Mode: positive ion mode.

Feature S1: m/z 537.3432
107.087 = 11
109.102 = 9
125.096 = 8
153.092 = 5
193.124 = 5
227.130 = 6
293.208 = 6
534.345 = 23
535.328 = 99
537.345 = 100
Ion formula probably C30H49O8+. tR 462 s.

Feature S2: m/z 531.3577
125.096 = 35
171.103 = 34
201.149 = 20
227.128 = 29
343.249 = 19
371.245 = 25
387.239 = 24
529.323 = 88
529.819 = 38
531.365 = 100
No confident formula. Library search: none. tR 453 s.

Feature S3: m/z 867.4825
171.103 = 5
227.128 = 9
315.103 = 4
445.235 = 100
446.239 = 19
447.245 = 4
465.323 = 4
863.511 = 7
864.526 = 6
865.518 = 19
Tentatively dibutyl 2-dibutoxyphosphorylbutanedioate, CCCCOC(=O)CC(C(=O)OCCCC)P(=O)(OCCCC)OCCCC (C20H39O7P, [2M+Na]+). Another ion of the same compound would help confirm this. tR 484 s.
Peaks: m/z 227.128 C12H19O4+; m/z 171.103 C9H15O3+

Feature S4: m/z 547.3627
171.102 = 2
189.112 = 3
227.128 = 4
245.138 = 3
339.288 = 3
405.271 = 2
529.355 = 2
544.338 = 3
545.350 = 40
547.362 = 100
Formula candidates: C27H51N2O9+ (84% of fragment height). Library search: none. tR 478 s.

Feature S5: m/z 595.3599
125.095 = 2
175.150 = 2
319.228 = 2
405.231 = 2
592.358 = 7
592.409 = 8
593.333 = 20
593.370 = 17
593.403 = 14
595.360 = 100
No confident formula. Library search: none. tR 452 s.

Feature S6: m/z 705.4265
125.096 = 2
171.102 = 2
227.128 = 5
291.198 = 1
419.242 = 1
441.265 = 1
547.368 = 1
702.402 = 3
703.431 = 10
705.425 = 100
No confident formula. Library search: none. tR 450 s.

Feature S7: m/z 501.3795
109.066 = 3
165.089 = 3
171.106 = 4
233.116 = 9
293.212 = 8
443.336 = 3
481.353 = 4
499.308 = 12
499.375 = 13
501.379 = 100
No confident formula. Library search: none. tR 489 s.

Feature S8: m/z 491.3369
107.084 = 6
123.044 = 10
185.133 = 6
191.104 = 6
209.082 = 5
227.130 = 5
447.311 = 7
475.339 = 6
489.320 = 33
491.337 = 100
Formula candidates: C27H48NaO6+ (100% of fragment height). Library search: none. tR 517 s.

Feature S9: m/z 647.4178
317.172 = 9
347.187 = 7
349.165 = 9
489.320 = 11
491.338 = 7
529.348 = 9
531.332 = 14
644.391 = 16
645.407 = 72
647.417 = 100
No confident formula. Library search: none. tR 499 s.

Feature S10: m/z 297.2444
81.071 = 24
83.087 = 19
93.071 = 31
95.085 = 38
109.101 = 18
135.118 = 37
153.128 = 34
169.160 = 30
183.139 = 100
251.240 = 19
Composition C18H33O3+; not identified further. tR 460 s.
Peaks: m/z 251.240 C17H31O+ (loss of CH2O2); m/z 183.139 C11H19O2+ (loss of C7H14O); m/z 169.160 C11H21O+ (loss of C7H12O2); m/z 153.128 C10H17O+ (loss of C8H16O2); m/z 135.118 C10H15+ (loss of C8H18O3); m/z 109.101 C8H13+ (loss of C10H20O3); m/z 93.071 C7H9+; m/z 83.087 C6H11+; m/z 81.071 C6H9+

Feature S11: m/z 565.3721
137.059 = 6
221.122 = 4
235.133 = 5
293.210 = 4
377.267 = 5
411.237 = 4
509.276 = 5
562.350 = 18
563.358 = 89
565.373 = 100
No confident formula. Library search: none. tR 494 s.

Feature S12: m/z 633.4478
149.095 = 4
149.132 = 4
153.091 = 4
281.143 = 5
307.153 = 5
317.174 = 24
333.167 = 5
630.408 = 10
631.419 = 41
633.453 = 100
No confident formula. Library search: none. tR 488 s.

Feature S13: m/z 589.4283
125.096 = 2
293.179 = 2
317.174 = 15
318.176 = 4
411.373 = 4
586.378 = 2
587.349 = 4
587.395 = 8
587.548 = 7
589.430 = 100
No confident formula. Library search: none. tR 515 s.

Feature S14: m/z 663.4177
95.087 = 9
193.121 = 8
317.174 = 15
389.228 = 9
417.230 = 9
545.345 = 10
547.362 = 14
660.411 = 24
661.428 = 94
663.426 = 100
Low-mass fragments fit 95.087 C7H11+. No confident formula. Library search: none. tR 501 s.

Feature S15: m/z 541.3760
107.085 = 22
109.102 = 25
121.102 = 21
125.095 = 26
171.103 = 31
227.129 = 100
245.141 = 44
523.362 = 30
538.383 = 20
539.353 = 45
Low-mass fragments fit 121.102 C9H13+, 109.102 C8H13+. Formula candidates: C28H54NaO8+ (83% of fragment height). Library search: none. tR 486 s.

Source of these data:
Source: Homo sapiens
Acquired on: maXis
Preparation in this study: C18 reversed-phase UPLC coupled to a Bruker Daltonics maXis Impact QTOF mass spectrometer for untargeted metabolomics.
Method: C18 RP-UPLC, Bruker maXis Impact
Study: ONR Fecal match - ONR Plasma match
MassIVE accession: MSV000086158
